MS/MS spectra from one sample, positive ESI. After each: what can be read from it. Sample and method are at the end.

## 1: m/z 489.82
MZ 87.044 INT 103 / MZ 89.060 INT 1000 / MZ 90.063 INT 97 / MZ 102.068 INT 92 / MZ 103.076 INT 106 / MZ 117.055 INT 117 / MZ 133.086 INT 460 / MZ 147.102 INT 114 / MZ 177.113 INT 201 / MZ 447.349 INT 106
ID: Small ions: 147.102 C7H15O3+, 133.086 C6H13O3+, 117.055 C5H9O3+, 103.076 C5H11O2+, 89.060 C4H9O2+, 87.044 C4H7O2+. Possible markers: 133.086 (polyethylene glycol unit), 89.060 (polyethylene glycol unit). No confident formula. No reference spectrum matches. Observed at 330 s.

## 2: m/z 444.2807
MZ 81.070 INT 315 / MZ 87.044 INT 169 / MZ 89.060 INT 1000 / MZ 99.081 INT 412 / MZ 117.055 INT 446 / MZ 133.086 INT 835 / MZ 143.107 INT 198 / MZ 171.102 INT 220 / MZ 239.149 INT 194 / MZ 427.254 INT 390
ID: Small ions: 171.102 C9H15O3+, 143.107 C8H15O2+, 133.086 C6H13O3+, 117.055 C5H9O3+, 99.081 C6H11O+, 89.060 C4H9O2+, 87.044 C4H7O2+, 81.070 C6H9+. Possible markers: 133.086 (polyethylene glycol unit), 89.060 (polyethylene glycol unit). No confident formula. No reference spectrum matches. Observed at 338 s.

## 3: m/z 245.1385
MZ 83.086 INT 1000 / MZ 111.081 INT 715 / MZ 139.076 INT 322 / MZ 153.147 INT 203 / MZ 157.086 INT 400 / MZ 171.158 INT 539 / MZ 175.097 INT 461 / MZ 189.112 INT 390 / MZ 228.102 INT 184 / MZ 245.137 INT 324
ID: Small ions: 157.086 C8H13O3+, 111.081 C7H11O+, 83.086 C6H11+. No confident formula. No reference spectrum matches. Observed at 334 s.

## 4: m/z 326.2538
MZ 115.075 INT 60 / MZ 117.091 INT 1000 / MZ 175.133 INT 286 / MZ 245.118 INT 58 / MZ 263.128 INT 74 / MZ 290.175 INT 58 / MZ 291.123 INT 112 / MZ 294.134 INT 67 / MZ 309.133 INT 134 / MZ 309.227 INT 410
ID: Small ions: 117.091 C6H13O2+, 115.075 C6H11O2+. No confident formula. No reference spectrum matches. Observed at 330 s.

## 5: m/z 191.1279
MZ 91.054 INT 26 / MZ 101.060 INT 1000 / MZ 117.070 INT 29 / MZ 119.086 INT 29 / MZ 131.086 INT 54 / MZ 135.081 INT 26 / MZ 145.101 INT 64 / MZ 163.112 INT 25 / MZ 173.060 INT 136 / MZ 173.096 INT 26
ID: Small ions: 101.060 C5H9O2+. No confident formula. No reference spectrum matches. Observed at 336 s.

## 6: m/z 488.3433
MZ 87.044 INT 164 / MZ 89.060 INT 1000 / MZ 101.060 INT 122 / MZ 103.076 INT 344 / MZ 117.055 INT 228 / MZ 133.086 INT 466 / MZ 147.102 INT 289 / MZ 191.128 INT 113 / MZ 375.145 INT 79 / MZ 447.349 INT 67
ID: Small ions: 147.102 C7H15O3+, 133.086 C6H13O3+, 117.055 C5H9O3+, 103.076 C5H11O2+, 101.060 C5H9O2+, 89.060 C4H9O2+, 87.044 C4H7O2+. Possible markers: 133.086 (polyethylene glycol unit), 89.060 (polyethylene glycol unit). No confident formula. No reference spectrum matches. Observed at 332 s.

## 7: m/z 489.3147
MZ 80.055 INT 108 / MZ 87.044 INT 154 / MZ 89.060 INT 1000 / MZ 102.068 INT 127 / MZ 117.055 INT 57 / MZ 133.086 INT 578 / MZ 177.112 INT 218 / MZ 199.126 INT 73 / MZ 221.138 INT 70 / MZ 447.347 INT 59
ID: Small ions: 133.086 C6H13O3+, 117.055 C5H9O3+, 89.060 C4H9O2+, 87.044 C4H7O2+. Possible markers: 133.086 (polyethylene glycol unit), 89.060 (polyethylene glycol unit). No confident formula. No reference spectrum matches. Observed at 330 s.

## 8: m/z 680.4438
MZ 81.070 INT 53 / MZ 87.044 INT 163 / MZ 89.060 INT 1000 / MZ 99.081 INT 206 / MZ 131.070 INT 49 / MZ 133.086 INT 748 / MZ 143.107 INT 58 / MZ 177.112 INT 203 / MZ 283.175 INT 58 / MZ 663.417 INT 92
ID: Small ions: 143.107 C8H15O2+, 133.086 C6H13O3+, 99.081 C6H11O+, 89.060 C4H9O2+, 87.044 C4H7O2+, 81.070 C6H9+. Possible markers: 133.086 (polyethylene glycol unit), 89.060 (polyethylene glycol unit). No confident formula. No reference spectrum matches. Observed at 336 s.

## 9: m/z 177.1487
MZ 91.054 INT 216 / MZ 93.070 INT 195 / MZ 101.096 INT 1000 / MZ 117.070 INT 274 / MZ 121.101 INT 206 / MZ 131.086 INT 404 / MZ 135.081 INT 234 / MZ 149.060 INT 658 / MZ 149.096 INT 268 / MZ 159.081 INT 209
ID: Small ions: 101.096 C6H13O+. No confident formula. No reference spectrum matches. Observed at 335 s.

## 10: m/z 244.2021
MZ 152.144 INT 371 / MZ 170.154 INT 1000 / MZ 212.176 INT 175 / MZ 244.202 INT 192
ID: Small ions: 170.154 C10H20NO+, 152.144 C10H18N+. No confident formula. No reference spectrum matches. Observed at 336 s.

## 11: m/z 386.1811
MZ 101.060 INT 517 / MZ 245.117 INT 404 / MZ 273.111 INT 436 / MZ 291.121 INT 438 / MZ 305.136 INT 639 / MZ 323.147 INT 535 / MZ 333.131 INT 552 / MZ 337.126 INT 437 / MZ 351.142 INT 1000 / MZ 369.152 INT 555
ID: Small ions: 101.060 C5H9O2+. No confident formula. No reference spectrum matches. Observed at 339 s.

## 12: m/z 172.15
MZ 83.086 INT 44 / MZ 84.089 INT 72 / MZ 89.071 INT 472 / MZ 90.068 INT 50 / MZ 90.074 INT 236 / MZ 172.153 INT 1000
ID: No confident formula. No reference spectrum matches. Observed at 334 s.

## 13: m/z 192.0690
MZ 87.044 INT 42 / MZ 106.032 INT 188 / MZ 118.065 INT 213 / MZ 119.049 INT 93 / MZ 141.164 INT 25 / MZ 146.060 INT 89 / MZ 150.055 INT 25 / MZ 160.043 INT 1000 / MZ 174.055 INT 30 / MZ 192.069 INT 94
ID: No confident formula. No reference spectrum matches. Observed at 331 s.

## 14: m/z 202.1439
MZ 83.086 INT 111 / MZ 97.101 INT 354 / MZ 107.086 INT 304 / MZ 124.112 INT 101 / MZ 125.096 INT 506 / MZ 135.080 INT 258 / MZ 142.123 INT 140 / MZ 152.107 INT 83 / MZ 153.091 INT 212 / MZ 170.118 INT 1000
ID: Small ions: 170.118 C9H16NO2+, 142.123 C8H16NO+, 125.096 C8H13O+, 124.112 C8H14N+, 97.101 C7H13+, 83.086 C6H11+. No confident formula. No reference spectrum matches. Observed at 334 s.

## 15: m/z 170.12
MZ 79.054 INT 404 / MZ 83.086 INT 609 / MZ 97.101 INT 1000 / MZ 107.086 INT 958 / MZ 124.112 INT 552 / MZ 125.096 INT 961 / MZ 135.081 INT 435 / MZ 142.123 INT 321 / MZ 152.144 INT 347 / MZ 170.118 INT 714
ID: No confident formula. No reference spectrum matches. Observed at 335 s.

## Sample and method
Source given for the study: environmental samples
MS platform: Q Exactive
Extract: solid-phase extraction (PPL)
Material: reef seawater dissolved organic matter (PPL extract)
Setting: coral reef, Moorea
Dataset: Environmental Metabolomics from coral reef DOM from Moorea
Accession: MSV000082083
